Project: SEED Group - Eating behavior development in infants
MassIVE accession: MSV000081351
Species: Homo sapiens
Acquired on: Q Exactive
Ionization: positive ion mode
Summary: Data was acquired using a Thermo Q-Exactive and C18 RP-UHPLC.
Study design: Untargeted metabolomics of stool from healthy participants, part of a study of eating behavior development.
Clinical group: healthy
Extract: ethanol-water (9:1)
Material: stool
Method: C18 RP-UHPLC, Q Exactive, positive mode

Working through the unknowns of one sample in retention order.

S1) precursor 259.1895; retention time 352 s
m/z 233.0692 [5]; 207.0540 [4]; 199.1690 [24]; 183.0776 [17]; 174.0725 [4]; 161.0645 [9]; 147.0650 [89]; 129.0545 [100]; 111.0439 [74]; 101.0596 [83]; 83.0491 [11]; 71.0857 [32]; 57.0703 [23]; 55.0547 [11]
Likely Mono(2-ethylhexyl) adipate, CCCCC(CC)COC(=O)CCCCC(=O)O or a close isomer (C14H26O4, [M+H]+). Confidence 0.82.
Ranked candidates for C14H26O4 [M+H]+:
- Mono(2-ethylhexyl) adipate, CCCCC(CC)COC(=O)CCCCC(=O)O 40%
- Diisobutyl adipate, CC(C)COC(=O)CCCCC(=O)OCC(C)C 4%
- something else 56%
Peak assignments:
- 199.1690: C12H23O2+ loss of C2H4O2
- 147.0650: C6H11O4+
- 129.0545: C6H9O3+
- 111.0439: C6H7O2+
- 101.0596: C5H9O2+
- 83.0491: C5H7O+
- 71.0857: C5H11+
- 57.0703: C4H9+
- 55.0547: C4H7+

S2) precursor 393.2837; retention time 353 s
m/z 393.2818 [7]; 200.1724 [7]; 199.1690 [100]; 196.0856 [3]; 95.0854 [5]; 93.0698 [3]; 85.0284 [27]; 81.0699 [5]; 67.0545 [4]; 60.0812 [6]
[M+H]+ of C20H40O7; best candidate, uncertain: CCCCCCCCCC(=O)OCCOCCOCCOCCOCCO. Confidence 0.64.
Ranked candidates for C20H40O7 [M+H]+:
- CCCCCCCCCC(=O)OCCOCCOCCOCCOCCO 64%
- something else 36%
Peak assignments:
- 393.2818: C20H41O7+ precursor
- 199.1690: C12H23O2+
- 95.0854: C7H11+
- 85.0284: C4H5O2+
- 81.0699: C6H9+

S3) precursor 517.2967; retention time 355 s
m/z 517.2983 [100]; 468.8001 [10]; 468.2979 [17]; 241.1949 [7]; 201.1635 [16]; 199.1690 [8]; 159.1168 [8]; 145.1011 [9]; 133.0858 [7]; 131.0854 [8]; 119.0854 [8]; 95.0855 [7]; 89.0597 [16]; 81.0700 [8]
Composition C24H46NaO10+; not identified further. A better scan would help confirm this. Confidence 0.93.
Peak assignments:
- 517.2983: C24H46NaO10+ precursor
- 241.1949: C18H25+
- 201.1635: C15H21+
- 199.1690: C12H23O2+
- 159.1168: C12H15+
- 145.1011: C11H13+
- 131.0854: C10H11+
- 119.0854: C9H11+
- 95.0855: C7H11+
- 89.0597: C4H9O2+
- 81.0700: C6H9+

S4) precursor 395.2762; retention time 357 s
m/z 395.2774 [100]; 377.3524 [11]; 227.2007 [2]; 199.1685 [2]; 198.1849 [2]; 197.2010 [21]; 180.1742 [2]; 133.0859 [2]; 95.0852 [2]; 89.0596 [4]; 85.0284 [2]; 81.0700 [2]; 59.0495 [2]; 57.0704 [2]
Tentative composition C21H40NaO5+. Another ion of the same compound would help confirm this.

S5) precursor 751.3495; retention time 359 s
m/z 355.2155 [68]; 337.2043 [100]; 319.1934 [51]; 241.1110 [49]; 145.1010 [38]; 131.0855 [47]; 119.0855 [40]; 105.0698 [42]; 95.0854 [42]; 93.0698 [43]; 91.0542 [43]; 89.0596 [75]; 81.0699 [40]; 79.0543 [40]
Formula candidates: C42H55O10S+ (score 0.53, explains 100%). The first would be C42H54O10S as [M+H]+. If C42H55O10S+: fragments: 355.2155 C16H35O6S+, 337.2043 C16H33O5S+, 319.1934 C16H31O4S+, 241.1110 C9H21O5S+, 145.1010 C11H13+, 131.0855 C10H11+, 119.0855 C9H11+, 105.0698 C8H9+, 95.0854 C7H11+, 93.0698 C7H9+, 91.0542 C7H7+, 81.0699 C6H9+, 79.0543 C6H7+.

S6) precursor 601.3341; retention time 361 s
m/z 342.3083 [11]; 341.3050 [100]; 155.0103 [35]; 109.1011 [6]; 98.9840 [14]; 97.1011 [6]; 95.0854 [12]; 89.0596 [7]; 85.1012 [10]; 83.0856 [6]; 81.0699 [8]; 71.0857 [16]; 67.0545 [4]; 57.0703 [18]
Tentatively the lipid LPI 18:0 (C27H53O12P, [M+H]+). Confidence 0.65.
Peak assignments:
- 341.3050: C21H41O3+
- 155.0103: C3H8O5P+
- 109.1011: C8H13+
- 98.9840: H4O4P+
- 97.1011: C7H13+
- 95.0854: C7H11+
- 89.0596: C4H9O2+
- 85.1012: C6H13+
- 83.0856: C6H11+
- 81.0699: C6H9+
- 71.0857: C5H11+
- 67.0545: C5H7+
- 57.0703: C4H9+

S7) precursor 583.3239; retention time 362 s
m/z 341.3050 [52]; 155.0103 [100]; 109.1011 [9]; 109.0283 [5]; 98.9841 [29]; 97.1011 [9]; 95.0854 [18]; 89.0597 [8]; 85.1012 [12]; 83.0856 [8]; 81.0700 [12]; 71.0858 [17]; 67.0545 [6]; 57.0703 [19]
Probably LPI 18:0, C27H53O12P, as [M+H-H2O]+. Confidence 0.83.
Peak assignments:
- 341.3050: C21H41O3+
- 155.0103: C3H8O5P+
- 109.1011: C8H13+
- 109.0283: C6H5O2+
- 98.9841: H4O4P+
- 97.1011: C7H13+
- 95.0854: C7H11+
- 89.0597: C4H9O2+
- 85.1012: C6H13+
- 83.0856: C6H11+
- 81.0700: C6H9+
- 71.0858: C5H11+
- 67.0545: C5H7+
- 57.0703: C4H9+

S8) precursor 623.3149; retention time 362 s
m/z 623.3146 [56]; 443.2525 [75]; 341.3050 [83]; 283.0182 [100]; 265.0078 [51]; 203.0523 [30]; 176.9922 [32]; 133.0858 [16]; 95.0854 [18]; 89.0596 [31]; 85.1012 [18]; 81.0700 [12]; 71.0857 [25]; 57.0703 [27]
Probably LPI 18:0, C27H53O12P, as [M+Na]+. Confidence 0.75.
Peak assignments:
- 623.3146: C27H53NaO12P+ precursor
- 443.2525: C21H41NaO6P+
- 341.3050: C21H41O3+
- 283.0182: C6H13NaO9P+
- 265.0078: C6H11NaO8P+
- 203.0523: C6H12NaO6+
- 176.9922: C3H7NaO5P+
- 95.0854: C7H11+
- 89.0596: C4H9O2+
- 85.1012: C6H13+
- 81.0700: C6H9+
- 71.0857: C5H11+
- 57.0703: C4H9+
